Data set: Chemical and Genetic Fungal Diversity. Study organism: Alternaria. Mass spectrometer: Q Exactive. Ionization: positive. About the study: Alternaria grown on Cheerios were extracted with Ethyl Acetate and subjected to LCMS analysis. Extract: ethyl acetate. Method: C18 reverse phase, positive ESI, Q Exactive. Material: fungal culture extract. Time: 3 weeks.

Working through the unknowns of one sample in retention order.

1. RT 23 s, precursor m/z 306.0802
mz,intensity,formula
113.059,43,C6H9O2+
114.063,25,
173.128,22,
174.038,999,C5H5N5NaO+
175.042,30,
306.081,271,C10H13N5NaO5+ (precursor)
What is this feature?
Likely Guanosine, Nc1nc2c(ncn2C2OC(CO)C(O)C2O)c(=O)[nH]1 or a close isomer (C10H13N5O5, [M+Na]+). Likely class: Purine nucleosides.
Candidates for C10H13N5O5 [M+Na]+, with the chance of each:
Guanosine, Nc1nc2c(ncn2C2OC(CO)C(O)C2O)c(=O)[nH]1 (0.38)
other (0.62)

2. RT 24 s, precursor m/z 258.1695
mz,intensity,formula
70.065,999,C4H8N+
71.068,24,
112.050,30,
113.034,22,
127.050,27,
130.065,24,
140.107,54,C8H14NO+
200.128,59,C10H18NO3+ loss of C3H6O
203.070,42,
213.091,39,
231.065,119,
240.159,36,
241.085,29,
258.170,365,C13H24NO4+ (precursor)
Best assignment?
Ion formula probably C13H24NO4+.

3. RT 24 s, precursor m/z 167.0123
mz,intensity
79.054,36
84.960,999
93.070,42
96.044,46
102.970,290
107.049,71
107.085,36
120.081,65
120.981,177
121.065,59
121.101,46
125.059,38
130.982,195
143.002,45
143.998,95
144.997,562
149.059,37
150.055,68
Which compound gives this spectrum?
Likely inorganic or metal-containing ion.

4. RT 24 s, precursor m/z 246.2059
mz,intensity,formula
62.060,77,C2H8NO+
70.065,68,C4H8N+
72.081,43,C4H10N+
73.028,80,C3H5O2+
84.081,21,C5H10N+
85.065,20,C5H9O+
86.096,263,C5H12N+
102.091,340,C5H12NO+
106.086,91,C4H12NO2+
113.034,40,
123.044,24,
123.116,33,C9H15+
129.102,27,
146.117,161,C7H16NO2+
151.039,26,
176.971,23,
197.044,83,
246.206,999,C13H28NO3+ (precursor)
Best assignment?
Ion formula probably C13H28NO3+.
Candidates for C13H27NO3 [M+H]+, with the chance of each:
CC1(C)CC(O)CC(C)(C)N1CCOCCO (in silico) (0.07)
CC(C)(O)CON1C(C)(C)CC(O)CC1(C)C (0.04)
other (0.89)

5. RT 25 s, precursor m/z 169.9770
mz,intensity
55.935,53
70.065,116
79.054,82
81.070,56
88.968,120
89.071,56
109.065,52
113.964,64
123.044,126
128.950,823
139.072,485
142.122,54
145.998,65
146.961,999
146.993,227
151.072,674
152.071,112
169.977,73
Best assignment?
Probably not a sample metabolite as such: iron adduct ion, FeC4H6N2O2+. A better scan would help confirm this.

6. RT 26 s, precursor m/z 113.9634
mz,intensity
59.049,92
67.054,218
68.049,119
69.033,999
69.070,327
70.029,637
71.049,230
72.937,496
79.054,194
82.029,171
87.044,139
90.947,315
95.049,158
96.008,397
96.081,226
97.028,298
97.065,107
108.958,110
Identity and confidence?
Unassigned.

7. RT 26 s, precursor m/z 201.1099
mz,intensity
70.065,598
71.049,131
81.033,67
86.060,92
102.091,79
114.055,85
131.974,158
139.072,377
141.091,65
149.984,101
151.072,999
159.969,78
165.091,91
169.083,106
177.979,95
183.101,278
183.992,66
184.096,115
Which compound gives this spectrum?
Neutral losses: CH4O to 169.083. Fragments with one fitting formula: 141.091 C8H13O2+, 70.065 C4H8N+. Commonly read as 70.065 (proline immonium), though other structures fit.

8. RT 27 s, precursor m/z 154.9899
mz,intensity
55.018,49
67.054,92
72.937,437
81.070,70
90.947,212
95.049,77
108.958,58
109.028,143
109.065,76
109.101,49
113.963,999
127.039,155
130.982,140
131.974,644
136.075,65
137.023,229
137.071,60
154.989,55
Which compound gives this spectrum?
Probably not a sample metabolite as such: iron adduct ion, FeC4H7N2O+.

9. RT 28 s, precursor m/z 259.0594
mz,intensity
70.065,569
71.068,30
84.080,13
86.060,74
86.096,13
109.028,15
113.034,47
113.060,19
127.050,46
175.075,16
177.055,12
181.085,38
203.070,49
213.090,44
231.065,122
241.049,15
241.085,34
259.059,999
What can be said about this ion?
Neutral losses: CO to 231.065. Fragments with one fitting formula: 127.050 C5H7N2O2+, 113.034 C4H5N2O2+, 86.060 C4H8NO+, 70.065 C4H8N+. Commonly read as 70.065 (proline immonium), though other structures fit.

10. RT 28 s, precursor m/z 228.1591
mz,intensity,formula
67.054,30,
69.070,39,
70.065,471,C4H8N+
71.049,49,C4H7O+
82.065,40,
86.096,30,
96.044,31,
109.101,54,C8H13+
113.059,31,
114.055,46,C5H8NO2+
126.091,37,
156.102,317,C8H14NO2+ loss of C4H8O
163.940,66,
170.117,999,C9H16NO2+ loss of C3H6O
171.121,61,
181.950,59,
210.112,57,
228.158,110,C12H22NO3+ (precursor)
Identity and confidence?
C12H22NO3+; most likely C12H21NO3 as [M+H]+. No structure assigned.

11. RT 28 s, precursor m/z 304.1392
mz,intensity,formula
69.033,17,C4H5O+
70.065,295,C4H8N+
71.068,18,
86.096,42,C5H12N+
113.059,371,C6H9O2+
125.059,26,C7H9O2+
136.061,57,C5H6N5+
143.117,28,
151.074,24,C9H11O2+
162.077,29,C7H8N5+
169.085,18,C9H13O3+
184.096,55,C9H14NO3+
242.103,53,C12H12N5O+ loss of C2H6O2
244.082,22,C11H10N5O2+ loss of C3H8O
244.119,24,C12H14N5O+ loss of C2H4O2
260.113,30,C12H14N5O2+ loss of C2H4O
286.129,36,C14H16N5O2+ loss of H2O
304.139,999,C14H18N5O3+ (precursor)
Annotation?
Ion formula probably C14H18N5O3+.

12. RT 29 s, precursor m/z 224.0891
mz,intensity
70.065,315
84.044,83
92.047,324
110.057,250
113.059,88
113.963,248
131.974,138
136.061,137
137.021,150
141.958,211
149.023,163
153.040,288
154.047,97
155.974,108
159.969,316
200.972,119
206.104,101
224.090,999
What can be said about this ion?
Neutral losses: C5H8O4 to 92.047. Fragments with one fitting formula: 136.061 C5H6N5+, 113.059 C6H9O2+, 84.044 C4H6NO+, 70.065 C4H8N+. Commonly read as 136.061 (protonated adenine), 84.044 (glutamate or glutamine fragment), 70.065 (proline immonium), though other structures fit.

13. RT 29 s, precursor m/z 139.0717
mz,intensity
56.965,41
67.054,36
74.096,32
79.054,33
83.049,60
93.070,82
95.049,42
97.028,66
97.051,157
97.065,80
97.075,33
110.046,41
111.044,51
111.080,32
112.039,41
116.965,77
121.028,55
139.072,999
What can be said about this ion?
Ion formula probably C4H7N6+. A better scan would help confirm this.

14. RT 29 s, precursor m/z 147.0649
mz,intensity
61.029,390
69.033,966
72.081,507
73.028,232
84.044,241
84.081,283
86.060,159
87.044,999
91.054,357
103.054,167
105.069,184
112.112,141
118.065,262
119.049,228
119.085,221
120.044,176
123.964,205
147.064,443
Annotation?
Neutral losses: C2H4O2 to 87.044. Fragments with one fitting formula: 87.044 C4H7O2+, 86.060 C4H8NO+, 84.081 C5H10N+, 84.044 C4H6NO+, 73.028 C3H5O2+, 69.033 C4H5O+, 61.029 C2H5O2+. Commonly read as 84.081 (lysine or pipecolate immonium), 84.044 (glutamate or glutamine fragment), though other structures fit.

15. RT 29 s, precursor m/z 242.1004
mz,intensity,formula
70.065,999,C4H8N+
86.060,409,C4H8NO+
92.047,104,C4H7NNa+
99.044,66,
110.057,106,C4H9NNaO+
113.059,38,
117.054,95,
127.050,507,
137.021,42,
139.039,56,
142.086,62,
153.041,96,
179.070,180,
182.081,342,
184.133,38,
196.096,95,
224.089,356,
242.100,573,C10H13N5NaO+ (precursor)
Identity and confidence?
[M+Na]+ of C10H13N5O, probably Zeatin, CC(=CCNc1nc[nH]c2ncnc1-2)CO. Likely class: Imidazopyrimidines. This ion alone may not settle the call.
